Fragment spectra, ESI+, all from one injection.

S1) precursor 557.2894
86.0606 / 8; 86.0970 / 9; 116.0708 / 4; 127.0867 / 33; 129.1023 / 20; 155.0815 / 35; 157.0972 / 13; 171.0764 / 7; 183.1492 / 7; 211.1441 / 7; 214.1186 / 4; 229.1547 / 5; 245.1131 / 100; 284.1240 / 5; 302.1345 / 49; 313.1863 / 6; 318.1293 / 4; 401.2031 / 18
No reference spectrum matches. Formula candidates: C27H45N2O8S+ (94% of fragment height). By mass alone: 171.0764 C7H11N2O3+, 157.0972 C7H13N2O2+, 155.0815 C7H11N2O2+, 129.1023 C6H13N2O+, 127.0867 C6H11N2O+, 86.0970 C5H12N+, 86.0606 C4H8NO+. RT 100 s.

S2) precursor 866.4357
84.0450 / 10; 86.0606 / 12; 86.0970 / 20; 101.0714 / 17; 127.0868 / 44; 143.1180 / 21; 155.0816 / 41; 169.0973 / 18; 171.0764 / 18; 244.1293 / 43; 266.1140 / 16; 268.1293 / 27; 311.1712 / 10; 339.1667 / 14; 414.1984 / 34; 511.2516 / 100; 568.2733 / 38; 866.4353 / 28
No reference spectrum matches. No confident formula. By mass alone: 171.0764 C7H11N2O3+, 169.0973 C8H13N2O2+, 155.0816 C7H11N2O2+, 143.1180 C7H15N2O+, 127.0868 C6H11N2O+, 101.0714 C4H9N2O+, 86.0970 C5H12N+, 86.0606 C4H8NO+, 84.0450 C4H6NO+. Possible markers: 86.0970 (leucine or isoleucine immonium). RT 129 s.

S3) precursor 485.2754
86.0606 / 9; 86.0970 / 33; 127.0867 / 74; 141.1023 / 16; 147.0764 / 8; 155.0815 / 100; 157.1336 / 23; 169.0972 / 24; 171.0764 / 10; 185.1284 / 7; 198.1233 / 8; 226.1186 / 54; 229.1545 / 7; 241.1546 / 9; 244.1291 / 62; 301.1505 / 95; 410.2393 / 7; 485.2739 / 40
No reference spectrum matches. Formula candidates: C26H37N4O5+ (97% of fragment height). By mass alone: 171.0764 C7H11N2O3+, 157.1336 C8H17N2O+, 155.0815 C7H11N2O2+, 147.0764 C5H11N2O3+, 141.1023 C7H13N2O+, 127.0867 C6H11N2O+, 86.0970 C5H12N+, 86.0606 C4H8NO+. Possible markers: 86.0970 (leucine or isoleucine immonium). RT 118 s.

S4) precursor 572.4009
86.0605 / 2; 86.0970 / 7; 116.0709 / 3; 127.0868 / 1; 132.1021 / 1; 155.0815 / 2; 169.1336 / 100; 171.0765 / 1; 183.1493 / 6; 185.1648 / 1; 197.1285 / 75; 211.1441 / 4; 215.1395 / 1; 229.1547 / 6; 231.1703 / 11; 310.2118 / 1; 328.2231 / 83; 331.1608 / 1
Tentative composition C28H54N5O7+. RT 110 s.
Peaks: 328.2231 C16H30N3O4+; 231.1703 C11H23N2O3+; 229.1547 C11H21N2O3+; 211.1441 C11H19N2O2+; 197.1285 C10H17N2O2+; 183.1493 C10H19N2O+; 169.1336 C9H17N2O+; 86.0970 C5H12N+

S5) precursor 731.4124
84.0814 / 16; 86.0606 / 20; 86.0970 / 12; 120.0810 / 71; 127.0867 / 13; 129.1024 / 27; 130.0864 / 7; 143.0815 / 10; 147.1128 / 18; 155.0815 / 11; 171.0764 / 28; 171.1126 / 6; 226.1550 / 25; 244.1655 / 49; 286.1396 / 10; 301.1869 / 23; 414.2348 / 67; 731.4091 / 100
Likely formula C35H54N8O9 ([M+H]+, ion C35H55N8O9+). RT 138 s.
Peaks: 731.4091 C35H55N8O9+ (precursor); 414.2348 C18H32N5O6+; 301.1869 C13H25N4O4+; 286.1396 C12H20N3O5+; 244.1655 C11H22N3O3+; 226.1550 C11H20N3O2+; 171.1126 C8H15N2O2+; 171.0764 C7H11N2O3+; 155.0815 C7H11N2O2+; 147.1128 C6H15N2O2+; 143.0815 C6H11N2O2+; 130.0864 C6H12NO2+; 129.1024 C6H13N2O+; 127.0867 C6H11N2O+; 120.0810 C8H10N+; 86.0970 C5H12N+; 86.0606 C4H8NO+; 84.0814 C5H10N+

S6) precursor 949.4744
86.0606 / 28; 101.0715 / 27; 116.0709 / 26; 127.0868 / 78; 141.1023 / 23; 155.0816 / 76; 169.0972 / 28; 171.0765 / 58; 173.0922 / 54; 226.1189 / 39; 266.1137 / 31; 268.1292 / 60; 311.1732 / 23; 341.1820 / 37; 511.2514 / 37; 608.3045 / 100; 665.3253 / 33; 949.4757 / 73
Tentative composition C41H65N12O14+. Another ion of the same compound would help confirm this. RT 137 s.
Peaks: 949.4757 C41H65N12O14+ (precursor); 311.1732 C15H19N8+; 268.1292 C12H18N3O4+; 266.1137 C12H16N3O4+; 226.1189 C10H16N3O3+; 173.0922 C7H13N2O3+; 171.0765 C7H11N2O3+; 169.0972 C8H13N2O2+; 155.0816 C7H11N2O2+; 141.1023 C7H13N2O+; 127.0868 C6H11N2O+; 116.0709 C5H10NO2+; 101.0715 C4H9N2O+; 86.0606 C4H8NO+

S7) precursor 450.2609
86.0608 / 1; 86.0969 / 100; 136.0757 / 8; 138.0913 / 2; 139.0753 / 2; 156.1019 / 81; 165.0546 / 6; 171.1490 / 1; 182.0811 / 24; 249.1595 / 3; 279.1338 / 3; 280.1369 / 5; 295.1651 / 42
Tentatively N-Acetyl-leu-leu-tyr, CC(=O)NC(CC(C)C)C(=O)NC(CC(C)C)C(=O)NC(Cc1ccc(O)cc1)C(=O)O or a related isomer (C23H35N3O6, [M+H]+). RT 113 s.
Structure candidates for C23H35N3O6 [M+H]+, most likely first: N-Acetyl-leu-leu-tyr, CC(=O)NC(CC(C)C)C(=O)NC(CC(C)C)C(=O)NC(Cc1ccc(O)cc1)C(=O)O, p=21%; none of these, p=79%
Peaks: 295.1651 C15H23N2O4+ loss of C8H13NO2; 182.0811 C9H12NO3+; 165.0546 C9H9O3+; 156.1019 C8H14NO2+; 136.0757 C8H10NO+; 86.0969 C5H12N+

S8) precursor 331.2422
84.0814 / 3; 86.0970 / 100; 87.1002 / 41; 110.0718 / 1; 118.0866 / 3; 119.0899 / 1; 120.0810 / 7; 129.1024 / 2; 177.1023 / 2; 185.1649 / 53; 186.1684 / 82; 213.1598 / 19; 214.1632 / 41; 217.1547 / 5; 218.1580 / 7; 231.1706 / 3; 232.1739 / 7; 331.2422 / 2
Tentatively Ile-Val-Val, CCC(C)C(N)C(=O)NC(C(=O)NC(C(=O)O)C(C)C)C(C)C or a related isomer (C16H31N3O4, [M+H]+). What was isolated is the M+1 isotope of that ion. RT 123 s.

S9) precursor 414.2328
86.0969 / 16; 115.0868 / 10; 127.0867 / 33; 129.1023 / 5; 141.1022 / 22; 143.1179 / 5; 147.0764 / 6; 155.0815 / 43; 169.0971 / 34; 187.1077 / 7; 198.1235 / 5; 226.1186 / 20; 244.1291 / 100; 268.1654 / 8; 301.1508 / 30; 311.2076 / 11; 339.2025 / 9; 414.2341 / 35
Tentatively NCCCCC(NC(=O)C1CCCN1C(=O)CNC(=O)C1CC(O)CN1)C(=O)O or a related isomer (C18H31N5O6, [M+H]+). This scan alone may not settle the call. RT 65 s.
Structure candidates for C18H31N5O6 [M+H]+, most likely first: NCCCCC(NC(=O)C1CCCN1C(=O)CNC(=O)C1CC(O)CN1)C(=O)O, p=60%; none of these, p=40%
Peaks: 414.2341 C18H32N5O6+ (precursor); 339.2025 C16H27N4O4+ loss of C2H5NO2; 311.2076 C15H27N4O3+ loss of C3H5NO3; 301.1508 C12H21N4O5+ loss of C6H11NO; 268.1654 C13H22N3O3+ loss of C5H10N2O3; 244.1291 C10H18N3O4+ loss of C8H14N2O2; 226.1186 C10H16N3O3+ loss of C8H16N2O3; 198.1235 C9H16N3O2+; 187.1077 C8H15N2O3+; 169.0971 C8H13N2O2+; 155.0815 C7H11N2O2+; 147.0764 C5H11N2O3+; 143.1179 C7H15N2O+; 141.1022 C7H13N2O+; 129.1023 C6H13N2O+; 127.0867 C6H11N2O+; 115.0868 C5H11N2O+; 86.0969 C5H12N+

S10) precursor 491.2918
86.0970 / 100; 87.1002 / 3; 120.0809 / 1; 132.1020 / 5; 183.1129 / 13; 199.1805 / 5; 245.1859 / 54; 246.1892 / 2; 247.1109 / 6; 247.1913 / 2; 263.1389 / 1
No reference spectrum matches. Formula candidates: C30H39N2O4+ (91% of fragment height). By mass alone: 86.0970 C5H12N+. Possible markers: 86.0970 (leucine or isoleucine immonium). RT 73 s.

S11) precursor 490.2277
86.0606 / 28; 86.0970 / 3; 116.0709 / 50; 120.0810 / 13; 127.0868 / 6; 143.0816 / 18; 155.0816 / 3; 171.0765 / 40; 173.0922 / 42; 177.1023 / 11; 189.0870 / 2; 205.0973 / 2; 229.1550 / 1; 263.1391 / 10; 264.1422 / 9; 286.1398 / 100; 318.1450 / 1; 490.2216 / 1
Tentatively Gly-Phe-Hyp-Gly-Pro, NCC(=O)NC(Cc1ccccc1)C(=O)N1CC(O)CC1C(=O)NCC(=O)N1CCCC1C(=O)O or a related isomer (C23H31N5O7, [M+H]+). RT 129 s.
Structure candidates for C23H31N5O7 [M+H]+, most likely first: Gly-Phe-Hyp-Gly-Pro, NCC(=O)NC(Cc1ccccc1)C(=O)N1CC(O)CC1C(=O)NCC(=O)N1CCCC1C(=O)O, p=64%; none of these, p=36%
Peaks: 286.1398 C12H20N3O5+; 263.1391 C14H19N2O3+; 177.1023 C10H13N2O+; 173.0922 C7H13N2O3+; 171.0765 C7H11N2O3+; 143.0816 C6H11N2O2+; 127.0868 C6H11N2O+; 120.0810 C8H10N+; 116.0709 C5H10NO2+; 86.0606 C4H8NO+

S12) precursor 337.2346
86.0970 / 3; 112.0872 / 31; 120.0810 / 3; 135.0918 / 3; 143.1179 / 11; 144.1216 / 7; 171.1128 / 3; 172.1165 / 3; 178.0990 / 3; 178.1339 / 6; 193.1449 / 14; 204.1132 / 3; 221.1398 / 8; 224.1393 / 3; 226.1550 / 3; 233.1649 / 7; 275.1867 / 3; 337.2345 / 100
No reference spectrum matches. Formula candidates: C16H29N6O2+ (91% of fragment height). By mass alone: 143.1179 C7H15N2O+, 135.0918 C8H11N2+, 120.0810 C8H10N+, 86.0970 C5H12N+. RT 142 s.

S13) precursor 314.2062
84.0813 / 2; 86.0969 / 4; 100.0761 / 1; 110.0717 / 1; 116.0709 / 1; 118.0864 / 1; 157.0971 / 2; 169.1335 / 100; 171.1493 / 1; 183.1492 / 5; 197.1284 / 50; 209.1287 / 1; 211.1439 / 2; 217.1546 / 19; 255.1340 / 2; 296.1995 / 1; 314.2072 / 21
Tentatively Pro-Val-Val, CC(C)C(NC(=O)C(NC(=O)C1CCCN1)C(C)C)C(=O)O or a related isomer (C15H27N3O4, [M+H]+). RT 106 s.
Structure candidates for C15H27N3O4 [M+H]+, most likely first: Pro-Val-Val, CC(C)C(NC(=O)C(NC(=O)C1CCCN1)C(C)C)C(=O)O, p=60%; none of these, p=40%
Peaks: 314.2072 C15H28N3O4+ (precursor); 217.1546 C10H21N2O3+ loss of C5H7NO; 197.1284 C10H17N2O2+ loss of C5H11NO2; 183.1492 C10H19N2O+ loss of C5H9NO3; 169.1335 C9H17N2O+ loss of C6H11NO3; 86.0969 C5H12N+

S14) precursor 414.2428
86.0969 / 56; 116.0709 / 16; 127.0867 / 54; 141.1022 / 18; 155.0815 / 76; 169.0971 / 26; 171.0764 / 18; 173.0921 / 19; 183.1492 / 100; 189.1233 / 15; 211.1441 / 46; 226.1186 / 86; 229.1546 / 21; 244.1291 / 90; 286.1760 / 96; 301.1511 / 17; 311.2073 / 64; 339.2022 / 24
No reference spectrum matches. Formula candidates: C20H36N3O4S+ (90% of fragment height). By mass alone: 173.0921 C7H13N2O3+, 171.0764 C7H11N2O3+, 155.0815 C7H11N2O2+, 141.1022 C7H13N2O+, 127.0867 C6H11N2O+, 116.0709 C5H10NO2+, 86.0969 C5H12N+. Possible markers: 86.0969 (leucine or isoleucine immonium). RT 93 s.

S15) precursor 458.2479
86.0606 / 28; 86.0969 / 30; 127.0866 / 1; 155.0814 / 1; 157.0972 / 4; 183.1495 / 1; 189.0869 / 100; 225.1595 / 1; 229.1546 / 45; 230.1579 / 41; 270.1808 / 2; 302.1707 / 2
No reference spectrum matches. No confident formula. By mass alone: 86.0969 C5H12N+, 86.0606 C4H8NO+. Possible markers: 86.0969 (leucine or isoleucine immonium). RT 87 s.

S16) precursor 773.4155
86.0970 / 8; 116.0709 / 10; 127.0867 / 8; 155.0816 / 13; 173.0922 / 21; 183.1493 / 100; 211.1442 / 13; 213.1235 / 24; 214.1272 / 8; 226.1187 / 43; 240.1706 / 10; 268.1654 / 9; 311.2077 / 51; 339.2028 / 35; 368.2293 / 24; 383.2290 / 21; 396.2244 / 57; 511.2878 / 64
Likely formula C37H56N8O10 ([M+H]+, ion C37H57N8O10+). RT 130 s.
Peaks: 511.2878 C23H39N6O7+; 268.1654 C13H22N3O3+; 240.1706 C12H22N3O2+; 226.1187 C10H16N3O3+; 213.1235 C10H17N2O3+; 211.1442 C11H19N2O2+; 183.1493 C10H19N2O+; 173.0922 C7H13N2O3+; 155.0816 C7H11N2O2+; 127.0867 C6H11N2O+; 116.0709 C5H10NO2+; 86.0970 C5H12N+

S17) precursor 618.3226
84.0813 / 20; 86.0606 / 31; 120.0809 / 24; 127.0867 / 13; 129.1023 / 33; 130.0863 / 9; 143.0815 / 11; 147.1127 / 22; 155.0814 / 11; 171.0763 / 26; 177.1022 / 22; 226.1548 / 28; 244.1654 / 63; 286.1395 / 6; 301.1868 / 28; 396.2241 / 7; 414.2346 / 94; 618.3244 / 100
Likely NCCCCC(NC(=O)C1CCCN1C(=O)CNC(=O)C1CC(O)CN1C(=O)C(Cc1ccccc1)NC(=O)CN)C(=O)O or a close isomer (C29H43N7O8, [M+H]+). Likely class: Carboxylic acids and derivatives. RT 56 s.
Structure candidates for C29H43N7O8 [M+H]+, most likely first: NCCCCC(NC(=O)C1CCCN1C(=O)CNC(=O)C1CC(O)CN1C(=O)C(Cc1ccccc1)NC(=O)CN)C(=O)O, p=75%; none of these, p=25%
Peaks: 618.3244 C29H44N7O8+ (precursor); 414.2346 C18H32N5O6+; 396.2241 C18H30N5O5+; 301.1868 C13H25N4O4+; 286.1395 C12H20N3O5+; 244.1654 C11H22N3O3+; 226.1548 C11H20N3O2+; 177.1022 C10H13N2O+; 171.0763 C7H11N2O3+; 155.0814 C7H11N2O2+; 147.1127 C6H15N2O2+; 143.0815 C6H11N2O2+; 130.0863 C6H12NO2+; 129.1023 C6H13N2O+; 127.0867 C6H11N2O+; 120.0809 C8H10N+; 86.0606 C4H8NO+; 84.0813 C5H10N+

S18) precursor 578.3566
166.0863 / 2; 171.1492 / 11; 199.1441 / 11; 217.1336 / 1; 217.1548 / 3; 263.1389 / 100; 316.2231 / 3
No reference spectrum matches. No confident formula. RT 125 s.

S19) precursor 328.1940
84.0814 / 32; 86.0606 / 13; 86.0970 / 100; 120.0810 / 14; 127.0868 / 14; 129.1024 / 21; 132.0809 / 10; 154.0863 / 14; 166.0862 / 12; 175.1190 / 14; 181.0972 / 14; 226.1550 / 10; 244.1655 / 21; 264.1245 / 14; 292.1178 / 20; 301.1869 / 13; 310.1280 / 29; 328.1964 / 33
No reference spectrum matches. Formula candidates: C17H30NO3S+ (40% of fragment height). The first would be C17H29NO3S as [M+H]+. Under C17H30NO3S+: fragments: 166.0862 C9H12NO2+, 154.0863 C8H12NO2+, 132.0809 C9H10N+, 120.0810 C8H10N+, 86.0970 C5H12N+, 86.0606 C4H8NO+, 84.0814 C5H10N+. RT 61 s.

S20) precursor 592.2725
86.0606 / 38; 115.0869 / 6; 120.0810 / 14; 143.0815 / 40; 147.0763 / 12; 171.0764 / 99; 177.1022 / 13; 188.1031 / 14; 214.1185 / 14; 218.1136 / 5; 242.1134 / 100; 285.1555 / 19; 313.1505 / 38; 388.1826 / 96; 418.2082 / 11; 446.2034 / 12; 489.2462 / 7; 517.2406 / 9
Likely formula C26H37N7O9 ([M+H]+, ion C26H38N7O9+). RT 89 s.
Structure candidates for C26H37N7O9 [M+H]+, most likely first: CC(NC(=O)CNC(=O)C1CC(O)CN1C(=O)C(Cc1ccccc1)NC(=O)CN)C(=O)NC(C)C(=O)NCC(=O)O (in silico), p=15%; none of these, p=85%
Peaks: 517.2406 C24H33N6O7+ loss of C2H5NO2; 489.2462 C23H33N6O6+ loss of C3H5NO3; 446.2034 C21H28N5O6+ loss of C5H10N2O3; 388.1826 C15H26N5O7+; 242.1134 C10H16N3O4+; 218.1136 C8H16N3O4+; 214.1185 C9H16N3O3+; 188.1031 C7H14N3O3+; 177.1022 C10H13N2O+; 171.0764 C7H11N2O3+; 147.0763 C5H11N2O3+; 143.0815 C6H11N2O2+; 120.0810 C8H10N+; 115.0869 C5H11N2O+; 86.0606 C4H8NO+

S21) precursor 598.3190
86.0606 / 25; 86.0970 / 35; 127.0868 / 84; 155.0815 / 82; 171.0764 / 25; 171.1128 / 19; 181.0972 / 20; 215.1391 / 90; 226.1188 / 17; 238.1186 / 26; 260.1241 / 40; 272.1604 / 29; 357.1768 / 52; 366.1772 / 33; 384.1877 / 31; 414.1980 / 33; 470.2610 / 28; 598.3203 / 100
Likely formula C26H43N7O9 ([M+H]+, ion C26H44N7O9+). RT 83 s.
Peaks: 598.3203 C26H44N7O9+ (precursor); 470.2610 C21H36N5O7+ loss of C5H8N2O2; 414.1980 C17H28N5O7+ loss of C9H16N2O2; 384.1877 C16H26N5O6+; 357.1768 C15H25N4O6+; 272.1604 C12H22N3O4+; 260.1241 C10H18N3O5+; 238.1186 C11H16N3O3+; 226.1188 C10H16N3O3+; 215.1391 C10H19N2O3+; 181.0972 C9H13N2O2+; 171.1128 C8H15N2O2+; 171.0764 C7H11N2O3+; 155.0815 C7H11N2O2+; 127.0868 C6H11N2O+; 86.0970 C5H12N+; 86.0606 C4H8NO+

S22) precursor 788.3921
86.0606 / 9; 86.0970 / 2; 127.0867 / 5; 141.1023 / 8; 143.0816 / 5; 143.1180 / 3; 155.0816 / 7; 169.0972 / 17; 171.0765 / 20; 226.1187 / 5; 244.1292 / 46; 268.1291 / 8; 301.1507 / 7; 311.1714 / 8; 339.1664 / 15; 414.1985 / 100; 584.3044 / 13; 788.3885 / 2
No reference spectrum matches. No confident formula. By mass alone: 171.0765 C7H11N2O3+, 169.0972 C8H13N2O2+, 155.0816 C7H11N2O2+, 141.1023 C7H13N2O+, 86.0606 C4H8NO+. RT 91 s.

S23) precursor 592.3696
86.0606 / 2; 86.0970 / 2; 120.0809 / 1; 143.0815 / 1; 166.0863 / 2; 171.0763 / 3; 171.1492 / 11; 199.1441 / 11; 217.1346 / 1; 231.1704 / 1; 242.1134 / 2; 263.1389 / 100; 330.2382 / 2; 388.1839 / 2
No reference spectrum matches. Formula candidates: C30H50N5O7+ (100% of fragment height). By mass alone: 171.1492 C9H19N2O+. RT 133 s.

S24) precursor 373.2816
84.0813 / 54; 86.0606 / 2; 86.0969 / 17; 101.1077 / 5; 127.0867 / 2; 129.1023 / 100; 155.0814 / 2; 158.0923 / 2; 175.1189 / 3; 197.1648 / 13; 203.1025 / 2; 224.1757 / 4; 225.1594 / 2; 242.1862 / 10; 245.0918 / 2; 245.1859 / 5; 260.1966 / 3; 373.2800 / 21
Tentatively Leu-Lys-Leu, CC(C)CC(N)C(=O)NC(CCCCN)C(=O)NC(CC(C)C)C(=O)O or a related isomer (C18H36N4O4, [M+H]+). Likely class: Polypeptides. RT 59 s.
Peaks: 373.2800 C18H37N4O4+ (precursor); 245.1859 C12H25N2O3+ loss of C6H12N2O; 242.1862 C12H24N3O2+ loss of C6H13NO2; 197.1648 C11H21N2O+ loss of C7H16N2O3; 129.1023 C6H13N2O+; 101.1077 C5H13N2+; 86.0969 C5H12N+; 84.0813 C5H10N+

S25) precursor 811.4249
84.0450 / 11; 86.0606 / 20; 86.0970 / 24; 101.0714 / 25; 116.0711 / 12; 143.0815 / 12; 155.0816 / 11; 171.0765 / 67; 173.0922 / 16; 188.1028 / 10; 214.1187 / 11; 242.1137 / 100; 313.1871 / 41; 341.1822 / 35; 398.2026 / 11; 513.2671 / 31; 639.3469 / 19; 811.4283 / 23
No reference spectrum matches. No confident formula. By mass alone: 173.0922 C7H13N2O3+, 171.0765 C7H11N2O3+, 155.0816 C7H11N2O2+, 143.0815 C6H11N2O2+, 116.0711 C5H10NO2+, 101.0714 C4H9N2O+, 86.0970 C5H12N+, 86.0606 C4H8NO+, 84.0450 C4H6NO+. Possible markers: 86.0970 (leucine or isoleucine immonium). RT 131 s.

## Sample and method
Mass spectrometer: Q Exactive
Extract: PPL SPE, not acidified
Run type: medium control
Medium: iron-supplemented medium
Title: Altermonas Iron Limiting Media Metabolomic Profling
Tags: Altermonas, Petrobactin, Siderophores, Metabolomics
